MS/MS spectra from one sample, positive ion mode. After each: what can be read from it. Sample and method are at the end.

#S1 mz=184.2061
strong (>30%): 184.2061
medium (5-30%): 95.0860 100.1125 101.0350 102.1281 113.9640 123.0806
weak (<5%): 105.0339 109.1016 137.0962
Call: Best ion formula, uncertain: C12H26N+. Eluted at 12.0 min.

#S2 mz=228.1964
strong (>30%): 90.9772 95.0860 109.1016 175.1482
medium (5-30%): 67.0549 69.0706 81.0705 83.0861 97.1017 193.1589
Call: Composition C13H26NO2+; not identified further. Eluted at 11.9 min.
Peak formulas, by exact mass: m/z 67.0549 C5H7+ | m/z 69.0706 C5H9+ | m/z 81.0705 C6H9+ | m/z 83.0861 C6H11+ | m/z 95.0860 C7H11+ | m/z 97.1017 C7H13+ | m/z 109.1016 C8H13+ | m/z 175.1482 C13H19+ loss of 2 H2O + NH3 | m/z 193.1589 C13H21O+ loss of H2O + NH3

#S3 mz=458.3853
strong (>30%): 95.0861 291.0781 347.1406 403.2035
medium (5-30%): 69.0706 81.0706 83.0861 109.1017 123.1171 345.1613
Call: Best ion formula, uncertain: C26H52NO5+. Eluted at 12.0 min.
Peak formulas, by exact mass: m/z 69.0706 C5H9+ | m/z 81.0706 C6H9+ | m/z 83.0861 C6H11+ | m/z 95.0861 C7H11+ | m/z 109.1017 C8H13+ | m/z 123.1171 C9H15+

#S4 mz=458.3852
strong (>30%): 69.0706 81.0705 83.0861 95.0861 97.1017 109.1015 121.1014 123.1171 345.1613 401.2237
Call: Ion C26H52NO5+, likely [M+NH4]+ of C26H48O5; structure open. Eluted at 11.9 min.
Peak formulas, by exact mass: m/z 69.0706 C5H9+ | m/z 81.0705 C6H9+ | m/z 83.0861 C6H11+ | m/z 95.0861 C7H11+ | m/z 97.1017 C7H13+ | m/z 109.1015 C8H13+ | m/z 121.1014 C9H13+ | m/z 123.1171 C9H15+

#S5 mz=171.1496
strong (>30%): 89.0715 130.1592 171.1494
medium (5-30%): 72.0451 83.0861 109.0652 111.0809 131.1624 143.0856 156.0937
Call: Ion C9H19N2O+, likely [M+H]+ of C9H18N2O; structure open. Eluted at 11.9 min.
Peak formulas, by exact mass: m/z 72.0451 C3H6NO+ loss of C6H13N | m/z 83.0861 C6H11+ loss of C3H8N2O | m/z 89.0715 C3H9N2O+ loss of C6H10 | m/z 111.0809 C7H11O+ loss of C2H8N2 | m/z 171.1494 C9H19N2O+ (precursor)

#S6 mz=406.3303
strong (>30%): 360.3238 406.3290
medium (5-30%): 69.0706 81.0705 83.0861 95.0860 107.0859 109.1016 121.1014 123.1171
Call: Best ion formula, uncertain: C23H45NNaO3+. This ion alone may not settle the call. Eluted at 11.9 min.
Peak formulas, by exact mass: m/z 69.0706 C5H9+ | m/z 81.0705 C6H9+ | m/z 83.0861 C6H11+ | m/z 95.0860 C7H11+ | m/z 107.0859 C8H11+ | m/z 109.1016 C8H13+ | m/z 121.1014 C9H13+ | m/z 123.1171 C9H15+ | m/z 360.3238 C22H43NNaO+ loss of CH2O2 | m/z 406.3290 C23H45NNaO3+ (precursor)

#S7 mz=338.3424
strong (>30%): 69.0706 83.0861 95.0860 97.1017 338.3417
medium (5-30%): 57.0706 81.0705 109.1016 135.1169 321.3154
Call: Ion C22H44NO+, likely [M+H]+ of C22H43NO; structure open. Eluted at 11.9 min.
Peak formulas, by exact mass: m/z 57.0706 C4H9+ | m/z 69.0706 C5H9+ | m/z 81.0705 C6H9+ | m/z 83.0861 C6H11+ | m/z 95.0860 C7H11+ | m/z 97.1017 C7H13+ | m/z 109.1016 C8H13+ | m/z 135.1169 C10H15+ | m/z 321.3154 C22H41O+ loss of NH3 | m/z 338.3417 C22H44NO+ (precursor)

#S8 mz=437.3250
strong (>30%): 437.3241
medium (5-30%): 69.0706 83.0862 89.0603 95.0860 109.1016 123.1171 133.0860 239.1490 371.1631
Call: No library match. No formula scored well. Small ions: 123.1171 C9H15+, 109.1016 C8H13+, 95.0860 C7H11+, 89.0603 C4H9O2+, 83.0862 C6H11+, 69.0706 C5H9+. Often a marker: 89.0603 (polyethylene glycol unit); isomers are possible. Eluted at 12.0 min.

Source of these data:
Listed for the study as a whole: Synechococcus, environmental samples
MS platform: Q Exactive HF-X
Preparation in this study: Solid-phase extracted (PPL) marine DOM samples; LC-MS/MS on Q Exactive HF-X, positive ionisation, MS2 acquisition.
Method: positive mode, MS2, Q Exactive HF-X
Study: DOM Interlab-LCMS 2021 - lab 18
Keywords: DOM, Interlab LCMS
Accession: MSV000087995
